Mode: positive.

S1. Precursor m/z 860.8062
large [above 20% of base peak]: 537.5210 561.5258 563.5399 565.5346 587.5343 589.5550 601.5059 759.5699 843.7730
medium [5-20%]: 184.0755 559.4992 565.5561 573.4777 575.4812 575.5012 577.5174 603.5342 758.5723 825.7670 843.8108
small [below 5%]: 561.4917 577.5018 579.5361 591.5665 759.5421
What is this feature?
Ion formula C55H106NO5+; adduct and structure open. tR 10.8 min.

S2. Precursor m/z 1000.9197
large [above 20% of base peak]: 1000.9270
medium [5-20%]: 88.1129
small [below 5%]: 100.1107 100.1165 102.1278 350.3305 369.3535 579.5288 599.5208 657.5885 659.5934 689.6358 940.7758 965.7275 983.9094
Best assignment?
Low-mass fragments fit 102.1278 C6H16N+, 88.1129 C5H14N+. tR 10.9 min.

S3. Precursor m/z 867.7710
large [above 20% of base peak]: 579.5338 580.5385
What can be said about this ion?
Tentative composition C55H104NaO5+. Another ion of the same compound would help confirm this. tR 10.9 min.

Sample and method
Source: Rattus norvegicus
Material: plasma
Method: RP LC-QTOF
Data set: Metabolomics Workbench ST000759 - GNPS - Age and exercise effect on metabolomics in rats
Keywords: Metabolomics Workbench, ST000759, MS analysis
